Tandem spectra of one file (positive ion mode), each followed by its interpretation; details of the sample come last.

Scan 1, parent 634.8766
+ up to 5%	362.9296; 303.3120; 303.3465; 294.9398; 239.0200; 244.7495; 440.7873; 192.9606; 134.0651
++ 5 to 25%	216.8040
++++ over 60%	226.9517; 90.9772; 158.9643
Likely inorganic or metal-containing ion. It comes off at 52 s.

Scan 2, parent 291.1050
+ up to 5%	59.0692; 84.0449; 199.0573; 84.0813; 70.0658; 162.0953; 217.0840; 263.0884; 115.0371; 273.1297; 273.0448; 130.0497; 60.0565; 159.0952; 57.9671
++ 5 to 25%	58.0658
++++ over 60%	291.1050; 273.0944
Precursor loses H2O to 273.0944. Small ions: 58.0658 C3H8N+. It comes off at 72 s.

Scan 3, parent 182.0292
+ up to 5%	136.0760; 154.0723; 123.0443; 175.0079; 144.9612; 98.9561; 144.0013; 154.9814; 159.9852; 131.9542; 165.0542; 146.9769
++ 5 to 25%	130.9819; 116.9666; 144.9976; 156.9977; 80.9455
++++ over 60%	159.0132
Likely inorganic or metal-containing ion. This scan alone may not settle the call. It comes off at 65 s.

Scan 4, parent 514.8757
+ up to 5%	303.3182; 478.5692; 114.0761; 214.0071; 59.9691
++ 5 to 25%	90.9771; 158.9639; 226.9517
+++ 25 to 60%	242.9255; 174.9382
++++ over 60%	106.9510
Likely inorganic or metal-containing ion. It comes off at 52 s.

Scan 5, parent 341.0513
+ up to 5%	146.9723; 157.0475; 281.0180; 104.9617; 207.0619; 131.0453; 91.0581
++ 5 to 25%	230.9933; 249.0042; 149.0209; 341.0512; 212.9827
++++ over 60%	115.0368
[M+Na]+ of C9H18O10S; probably O=S(=O)(O)CC1OC(OCC(O)CO)C(O)C(O)C1O or a near isomer. It comes off at 62 s.
Structure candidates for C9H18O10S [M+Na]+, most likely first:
- O=S(=O)(O)CC1OC(OCC(O)CO)C(O)C(O)C1O: 0.71
- O=S(=O)(O)CC1OC(OC(CO)CO)C(O)C(O)C1O: 0.13
- not listed: 0.16
Peak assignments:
- 341.0512 C9H18NaO10S+ (precursor)
- 249.0042 C6H10NaO7S+ (C3H8O3 lost)
- 115.0368 C3H8NaO3+

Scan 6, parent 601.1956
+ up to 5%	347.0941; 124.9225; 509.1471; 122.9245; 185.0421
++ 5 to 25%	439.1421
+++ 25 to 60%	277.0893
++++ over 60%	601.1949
[M+Na]+ of C21H38O18; a weak lead is OCC(O)COC1OC(CO)C(O)C(OC2OC(CO)C(OC3OC(CO)C(O)C(O)C3O)C(O)C2O)C1O or something close to it. It comes off at 53 s.
Peak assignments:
- 601.1949 C21H38NaO18+ (precursor)
- 439.1421 C15H28NaO13+ (C6H10O5 lost)
- 277.0893 C9H18NaO8+

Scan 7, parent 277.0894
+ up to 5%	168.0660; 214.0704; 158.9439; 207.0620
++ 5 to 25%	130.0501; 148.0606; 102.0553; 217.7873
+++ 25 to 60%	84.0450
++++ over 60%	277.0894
Small ions: 168.0660 C8H10NO3+, 130.0501 C5H8NO3+, 102.0553 C4H8NO2+, 84.0450 C4H6NO+. It comes off at 67 s.

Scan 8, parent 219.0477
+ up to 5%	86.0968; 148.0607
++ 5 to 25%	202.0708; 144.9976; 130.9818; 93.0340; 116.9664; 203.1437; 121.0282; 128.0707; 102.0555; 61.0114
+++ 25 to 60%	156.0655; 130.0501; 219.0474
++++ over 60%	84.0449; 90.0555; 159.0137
Tentative composition C6H12NaO7+. This spectrum alone may not be enough to confirm it. Some main peaks are unassigned, so the spectrum may be mixed. It comes off at 61 s.

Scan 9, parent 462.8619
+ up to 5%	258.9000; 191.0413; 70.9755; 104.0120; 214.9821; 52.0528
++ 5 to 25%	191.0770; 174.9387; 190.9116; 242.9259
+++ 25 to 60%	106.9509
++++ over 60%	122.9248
Likely inorganic or metal-containing ion. It comes off at 53 s.

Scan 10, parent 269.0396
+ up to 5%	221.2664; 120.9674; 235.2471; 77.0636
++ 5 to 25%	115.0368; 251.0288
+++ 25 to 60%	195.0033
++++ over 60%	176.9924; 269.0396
[M+Na]+ of C6H15O8P; best candidate, uncertain: glycero-3-phospho-(1'-glycerol), O=P(O)(OCC(O)CO)OCC(O)CO. It comes off at 64 s.
Structure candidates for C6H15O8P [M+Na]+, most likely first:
- glycero-3-phospho-(1'-glycerol), O=P(O)(OCC(O)CO)OCC(O)CO: 0.51
- bis(1,3-dihydroxypropan-2-yl) hydrogen phosphate, O=P(O)(OC(CO)CO)OC(CO)CO: 0.07
- O=P(O)(OCC(O)CO)OC(CO)CO: 0.04
- not listed: 0.38
Peak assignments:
- 269.0396 C6H15NaO8P+ (precursor)
- 195.0033 C3H9NaO6P+ (C3H6O2 lost)
- 176.9924 C3H7NaO5P+ (C3H8O3 lost)
- 115.0368 C3H8NaO3+ (C3H7O5P lost)

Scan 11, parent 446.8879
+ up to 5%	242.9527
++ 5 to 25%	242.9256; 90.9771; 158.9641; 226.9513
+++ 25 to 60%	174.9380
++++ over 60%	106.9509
Likely inorganic or metal-containing ion. It comes off at 52 s.

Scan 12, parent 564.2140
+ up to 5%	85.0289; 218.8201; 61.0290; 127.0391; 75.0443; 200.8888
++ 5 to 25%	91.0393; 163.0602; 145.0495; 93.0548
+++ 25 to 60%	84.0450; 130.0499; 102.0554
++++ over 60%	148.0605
Small ions: 130.0499 C5H8NO3+, 102.0554 C4H8NO2+, 93.0548 C3H9O3+, 91.0393 C3H7O3+, 84.0450 C4H6NO+. It comes off at 58 s.

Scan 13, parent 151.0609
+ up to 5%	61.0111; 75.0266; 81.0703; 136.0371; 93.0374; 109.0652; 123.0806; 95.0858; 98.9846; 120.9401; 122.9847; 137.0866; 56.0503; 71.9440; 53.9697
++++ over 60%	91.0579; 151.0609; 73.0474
Tentative composition C6H15S2+. It comes off at 68 s.
Structure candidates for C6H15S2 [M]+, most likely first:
- CC[S+](CC)CCS (in silico): 0.20
- not listed: 0.80
Peak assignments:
- 151.0609 C6H15S2+ (precursor)
- 91.0579 C4H11S+ (C2H4S lost)

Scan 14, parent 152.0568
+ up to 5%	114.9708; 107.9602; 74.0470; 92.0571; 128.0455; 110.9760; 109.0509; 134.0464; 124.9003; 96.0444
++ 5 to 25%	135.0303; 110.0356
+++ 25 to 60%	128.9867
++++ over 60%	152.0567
The ion is C5H6N5O+. It comes off at 73 s.

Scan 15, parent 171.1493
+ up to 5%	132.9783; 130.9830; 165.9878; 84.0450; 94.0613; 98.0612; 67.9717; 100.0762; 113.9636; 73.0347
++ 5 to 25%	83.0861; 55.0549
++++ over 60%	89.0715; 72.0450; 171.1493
Likely formula C9H18N2O ([M+H]+, ion C9H19N2O+). It comes off at 72 s.
Structure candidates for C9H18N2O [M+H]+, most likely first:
- 3-Cyclohexyl-1,1-dimethylurea, CN(C)C(=O)NC1CCCCC1: 0.28
- not listed: 0.72
Peak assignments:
- 171.1493 C9H19N2O+ (precursor)
- 89.0715 C3H9N2O+ (C6H10 lost)
- 83.0861 C6H11+ (C3H8N2O lost)
- 72.0450 C3H6NO+ (C6H13N lost)
- 55.0549 C4H7+ (C5H12N2O lost)

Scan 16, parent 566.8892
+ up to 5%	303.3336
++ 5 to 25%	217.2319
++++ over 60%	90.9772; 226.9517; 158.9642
Likely inorganic or metal-containing ion. It comes off at 52 s.

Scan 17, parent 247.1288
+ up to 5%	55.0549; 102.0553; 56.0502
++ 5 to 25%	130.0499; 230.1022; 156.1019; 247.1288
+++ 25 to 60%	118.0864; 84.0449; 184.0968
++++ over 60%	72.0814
[M+H]+ of C10H18N2O5, probably gamma-glutamylvaline, CC(C)C(NC(=O)CCC(N)C(=O)O)C(=O)O. It comes off at 82 s.
Structure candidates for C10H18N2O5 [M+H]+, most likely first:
- gamma-glutamylvaline, CC(C)C(NC(=O)CCC(N)C(=O)O)C(=O)O: 0.71
- 2-amino-5-[[(1S)-1-carboxybutyl]amino]-5-oxopentanoic acid, CCCC(NC(=O)CCC(N)C(=O)O)C(=O)O: 0.04
- not listed: 0.25
Peak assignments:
- 247.1288 C10H19N2O5+ (precursor)
- 230.1022 C10H16NO5+ (NH3 lost)
- 184.0968 C9H14NO3+ (CH5NO2 lost)
- 156.1019 C8H14NO2+ (C2H5NO3 lost)
- 130.0499 C5H8NO3+ (C5H11NO2 lost)
- 118.0864 C5H12NO2+ (C5H7NO3 lost)
- 84.0449 C4H6NO+ (C6H13NO4 lost)
- 72.0814 C4H10N+ valine immonium

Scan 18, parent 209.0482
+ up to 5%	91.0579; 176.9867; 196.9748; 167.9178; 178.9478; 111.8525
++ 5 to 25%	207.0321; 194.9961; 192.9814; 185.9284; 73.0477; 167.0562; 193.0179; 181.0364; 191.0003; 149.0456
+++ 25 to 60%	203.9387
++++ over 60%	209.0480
Likely siloxane background ion. This scan alone may not settle the call. It comes off at 77 s.

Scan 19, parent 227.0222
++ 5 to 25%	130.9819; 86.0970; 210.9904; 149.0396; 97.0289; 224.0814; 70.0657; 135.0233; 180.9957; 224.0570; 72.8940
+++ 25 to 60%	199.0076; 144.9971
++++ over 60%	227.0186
Small ions: 97.0289 C5H5O2+. It comes off at 73 s.

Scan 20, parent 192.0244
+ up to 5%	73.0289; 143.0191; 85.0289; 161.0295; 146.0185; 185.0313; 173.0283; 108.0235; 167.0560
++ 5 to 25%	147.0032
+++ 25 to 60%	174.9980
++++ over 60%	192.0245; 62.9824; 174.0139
Precursor loses NH3 to 174.9980, H2O to 174.0139, CH3NO to 147.0032, C5H7NO3 to 62.9824. It comes off at 54 s.

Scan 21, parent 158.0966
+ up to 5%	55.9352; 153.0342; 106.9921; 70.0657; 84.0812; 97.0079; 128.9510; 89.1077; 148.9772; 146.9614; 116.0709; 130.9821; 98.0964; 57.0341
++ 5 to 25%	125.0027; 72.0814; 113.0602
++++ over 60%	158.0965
Unknown. It comes off at 76 s.

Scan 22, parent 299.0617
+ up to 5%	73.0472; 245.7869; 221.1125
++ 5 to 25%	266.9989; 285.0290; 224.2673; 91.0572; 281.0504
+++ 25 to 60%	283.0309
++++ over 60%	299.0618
Likely metal adduct ion. It comes off at 79 s.

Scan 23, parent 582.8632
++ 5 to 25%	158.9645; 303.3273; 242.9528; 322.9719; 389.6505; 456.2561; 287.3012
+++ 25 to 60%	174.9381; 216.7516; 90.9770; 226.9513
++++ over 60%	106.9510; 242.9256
Likely inorganic or metal-containing ion. It comes off at 53 s.

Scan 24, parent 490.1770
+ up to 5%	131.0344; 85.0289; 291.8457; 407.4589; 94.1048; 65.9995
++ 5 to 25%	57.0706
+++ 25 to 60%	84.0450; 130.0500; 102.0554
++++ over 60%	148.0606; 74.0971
Small ions: 130.0500 C5H8NO3+, 102.0554 C4H8NO2+, 84.0450 C4H6NO+, 74.0971 C4H12N+, 57.0706 C4H9+. Candidate ion formulas, none certain: C17H32NO15+ 0.89. It comes off at 56 s.

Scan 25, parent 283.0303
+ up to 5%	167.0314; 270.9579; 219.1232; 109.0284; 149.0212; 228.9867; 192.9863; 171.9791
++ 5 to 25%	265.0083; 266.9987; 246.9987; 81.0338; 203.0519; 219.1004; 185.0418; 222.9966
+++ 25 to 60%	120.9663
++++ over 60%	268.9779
Likely inorganic or metal-containing ion. This scan alone may not settle the call. It comes off at 64 s.

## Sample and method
Sample origin: Fischerella muscicola PCC 7414
Acquired on: Q Exactive HF
Sample: extract: 80% methanol; setting: shaking flask culture; material: cell pellet
Data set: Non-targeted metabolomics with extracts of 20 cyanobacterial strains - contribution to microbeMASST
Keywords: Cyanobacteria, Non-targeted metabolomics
